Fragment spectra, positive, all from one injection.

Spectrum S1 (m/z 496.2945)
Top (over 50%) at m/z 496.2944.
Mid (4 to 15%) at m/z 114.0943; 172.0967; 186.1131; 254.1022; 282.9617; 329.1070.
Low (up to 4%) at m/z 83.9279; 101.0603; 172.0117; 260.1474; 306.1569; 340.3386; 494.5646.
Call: Best ion formula, uncertain: C28H44NNaO3P+. Another ion of the same compound would help confirm this. Elutes at 8.8 min.

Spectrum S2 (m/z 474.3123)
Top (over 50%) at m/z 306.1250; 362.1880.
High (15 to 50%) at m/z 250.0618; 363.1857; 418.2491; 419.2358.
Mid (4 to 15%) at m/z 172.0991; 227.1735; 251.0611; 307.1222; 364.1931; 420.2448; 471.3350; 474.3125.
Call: Best ion formula, uncertain: C28H45NO3P+. This scan alone may not settle the call. Elutes at 8.8 min.
Candidates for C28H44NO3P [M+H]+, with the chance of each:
  11% CC(C)(C)c1ccc(OP(N)(=O)Oc2ccc(C(C)(C)C)cc2C(C)(C)C)c(C(C)(C)C)c1 (in silico)
  89% other
Assigned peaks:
  250.0618 C12H13NO3P+
  306.1250 C16H21NO3P+
  362.1880 C20H29NO3P+
  418.2491 C24H37NO3P+ (loss of C4H8)
  474.3125 C28H45NO3P+ precursor

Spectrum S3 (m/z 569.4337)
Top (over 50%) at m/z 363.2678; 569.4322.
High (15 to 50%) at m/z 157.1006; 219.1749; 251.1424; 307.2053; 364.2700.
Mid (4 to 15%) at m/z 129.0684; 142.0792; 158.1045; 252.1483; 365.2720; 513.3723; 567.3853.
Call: Mass differences fit C4H8 to 513.3723. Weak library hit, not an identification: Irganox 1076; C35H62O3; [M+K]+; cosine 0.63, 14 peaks. Elutes at 9.2 min.

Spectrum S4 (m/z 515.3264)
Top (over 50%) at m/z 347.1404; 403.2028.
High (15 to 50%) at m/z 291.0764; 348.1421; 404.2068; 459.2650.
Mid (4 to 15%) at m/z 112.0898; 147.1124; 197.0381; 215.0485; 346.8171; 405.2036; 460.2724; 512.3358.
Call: Likely formula C31H47O4P ([M+H]+, ion C31H48O4P+). Elutes at 9.3 min.
Candidates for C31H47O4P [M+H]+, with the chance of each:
  6% CC(=O)CP(=O)(Oc1ccc(C(C)(C)C)cc1C(C)(C)C)Oc1ccc(C(C)(C)C)cc1C(C)(C)C (in silico)
  6% CC(C)(C)c1cc2c(c(C(C)(C)C)c1)OP(=O)(O)Oc1c(cc(C(C)(C)C)cc1C(C)(C)C)CCC2
  88% other
Assigned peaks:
  291.0764 C15H16O4P+
  347.1404 C19H24O4P+
  403.2028 C23H32O4P+
  459.2650 C27H40O4P+ (loss of C4H8)

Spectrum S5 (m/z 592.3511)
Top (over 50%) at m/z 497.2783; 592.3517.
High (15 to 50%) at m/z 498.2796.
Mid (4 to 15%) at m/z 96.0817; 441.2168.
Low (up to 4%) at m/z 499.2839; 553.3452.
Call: Fragments with one fitting formula: 96.0817 C6H10N+. Tentative formulas, best first: C29H56NO7P2+ (94% of fragment height). Elutes at 9.5 min.

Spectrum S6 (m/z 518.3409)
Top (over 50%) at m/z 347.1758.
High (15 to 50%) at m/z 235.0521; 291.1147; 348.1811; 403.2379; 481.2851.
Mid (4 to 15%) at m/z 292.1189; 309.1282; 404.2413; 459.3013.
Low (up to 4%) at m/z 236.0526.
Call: Likely formula C30H45O4P ([M+NH4]+, ion C30H49NO4P+). Elutes at 9.6 min.
Candidates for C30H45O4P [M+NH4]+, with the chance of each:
  20% CC(=O)OP(Oc1ccc(C(C)(C)C)cc1C(C)(C)C)Oc1ccc(C(C)(C)C)cc1C(C)(C)C (in silico)
  80% other
Assigned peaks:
  291.1147 C16H20O3P+
  309.1282 C16H22O4P+
  347.1758 C20H28O3P+
  403.2379 C24H36O3P+
  459.3013 C28H44O3P+ (loss of C2H5NO)

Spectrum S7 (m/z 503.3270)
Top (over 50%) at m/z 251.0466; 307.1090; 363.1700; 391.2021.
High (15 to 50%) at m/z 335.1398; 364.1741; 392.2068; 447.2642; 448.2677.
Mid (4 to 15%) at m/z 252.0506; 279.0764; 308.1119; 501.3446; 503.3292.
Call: Tentatively bis(2,4-ditert-butylphenyl) ethyl phosphate, CCOP(=O)(Oc1ccc(C(C)(C)C)cc1C(C)(C)C)Oc1ccc(C(C)(C)C)cc1C(C)(C)C (C30H47O4P, [M+H]+). Class: Organic phosphoric acids and derivatives. This scan alone may not settle the call. Elutes at 9.8 min.
Candidates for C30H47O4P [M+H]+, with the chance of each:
  60% bis(2,4-ditert-butylphenyl) ethyl phosphate, CCOP(=O)(Oc1ccc(C(C)(C)C)cc1C(C)(C)C)Oc1ccc(C(C)(C)C)cc1C(C)(C)C
  40% other
Assigned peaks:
  279.0764 C14H16O4P+
  307.1090 C16H20O4P+
  335.1398 C18H24O4P+
  363.1700 C20H28O4P+
  391.2021 C22H32O4P+
  447.2642 C26H40O4P+ (loss of C4H8)
  503.3292 C30H48O4P+ precursor

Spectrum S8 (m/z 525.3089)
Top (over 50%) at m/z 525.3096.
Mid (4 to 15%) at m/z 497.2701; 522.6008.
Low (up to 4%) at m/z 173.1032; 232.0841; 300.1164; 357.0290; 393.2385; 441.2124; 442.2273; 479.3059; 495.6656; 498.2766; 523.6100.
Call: The ion is C30H47NaO4P+. Another ion of the same compound would help confirm this. Elutes at 9.8 min.

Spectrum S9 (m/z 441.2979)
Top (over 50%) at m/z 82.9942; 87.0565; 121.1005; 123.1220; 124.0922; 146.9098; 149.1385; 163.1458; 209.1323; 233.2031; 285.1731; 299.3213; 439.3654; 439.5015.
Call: Best ion formula, uncertain: C26H42NaO4+. Another ion of the same compound would help confirm this. Some main peaks are unassigned, so the spectrum may be mixed. Elutes at 9.9 min.

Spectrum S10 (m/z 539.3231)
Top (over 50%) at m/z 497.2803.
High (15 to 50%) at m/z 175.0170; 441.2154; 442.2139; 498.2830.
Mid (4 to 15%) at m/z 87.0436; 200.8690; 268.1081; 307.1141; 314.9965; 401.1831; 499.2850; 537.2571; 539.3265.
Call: Likely formula C31H49O4P ([M+Na]+, ion C31H49NaO4P+). Class: Organic phosphoric acids and derivatives. Another ion of the same compound would help confirm this. Elutes at 10.0 min.
Assigned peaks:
  401.1831 C21H31NaO4P+
  441.2154 C24H35NaO4P+ (loss of C7H14)
  497.2803 C28H43NaO4P+ (loss of C3H6)
  539.3265 C31H49NaO4P+ precursor

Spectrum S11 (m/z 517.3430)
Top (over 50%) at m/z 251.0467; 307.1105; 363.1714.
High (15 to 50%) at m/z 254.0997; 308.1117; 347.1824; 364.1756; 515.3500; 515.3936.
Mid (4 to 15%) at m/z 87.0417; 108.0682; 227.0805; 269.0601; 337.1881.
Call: Likely formula C31H49O4P ([M+H]+, ion C31H50O4P+). Class: Organic phosphoric acids and derivatives. This scan alone may not settle the call. Elutes at 10.0 min.
Candidates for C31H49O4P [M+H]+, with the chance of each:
  13% CC(C)OP(=O)(Oc1ccc(C(C)(C)C)cc1C(C)(C)C)Oc1ccc(C(C)(C)C)cc1C(C)(C)C (in silico)
  6% CCCOP(=O)(Oc1ccc(C(C)(C)C)cc1C(C)(C)C)Oc1ccc(C(C)(C)C)cc1C(C)(C)C (in silico)
  81% other
Assigned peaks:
  307.1105 C16H20O4P+
  363.1714 C20H28O4P+

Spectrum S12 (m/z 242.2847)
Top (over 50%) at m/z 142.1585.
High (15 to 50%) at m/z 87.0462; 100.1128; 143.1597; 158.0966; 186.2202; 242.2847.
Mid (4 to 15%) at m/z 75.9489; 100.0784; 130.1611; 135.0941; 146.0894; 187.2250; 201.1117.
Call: Tentatively Tetrabutylammonium, CCCC[N+](CCCC)(CCCC)CCCC (C16H36N, [M]+). Class: Organonitrogen compounds. Elutes at 10.4 min.
Candidates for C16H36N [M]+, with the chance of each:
  58% Tetrabutylammonium, CCCC[N+](CCCC)(CCCC)CCCC
  6% tributyl(2-methylpropyl)azanium, CCCC[N+](CCCC)(CCCC)CC(C)C
  4% dibutyl-ethyl-hexylazanium, CCCCCC[N+](CC)(CCCC)CCCC
  4% dibutyl-bis(2-methylpropyl)azanium, CCCC[N+](CCCC)(CC(C)C)CC(C)C
  28% other
Assigned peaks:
  100.1128 C6H14N+
  130.1611 C8H20N+
  142.1585 C9H20N+
  186.2202 C12H28N+ (loss of C4H8)
  242.2847 C16H36N+ precursor

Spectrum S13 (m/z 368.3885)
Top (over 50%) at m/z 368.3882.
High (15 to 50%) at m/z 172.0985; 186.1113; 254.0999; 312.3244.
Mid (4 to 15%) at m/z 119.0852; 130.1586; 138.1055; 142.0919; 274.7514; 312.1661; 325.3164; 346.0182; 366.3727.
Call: Mass differences fit C4H8 to 312.3244. Fragments with one fitting formula: 130.1586 C8H20N+. Elutes at 10.5 min.

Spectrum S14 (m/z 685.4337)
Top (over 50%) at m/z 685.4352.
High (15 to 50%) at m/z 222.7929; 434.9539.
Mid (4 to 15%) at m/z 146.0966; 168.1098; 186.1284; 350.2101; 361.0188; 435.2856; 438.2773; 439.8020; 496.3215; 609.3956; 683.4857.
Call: The ion is C42H63NaO4P+. Another ion of the same compound would help confirm this. Elutes at 10.7 min.

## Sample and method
MS platform: maXis
Method: C18 reversed phase, positive mode, LC-MS/MS, maXis Impact
Run type: blank
Study: Swab background analysis of catchall buccal swabs
Keywords: Swab background
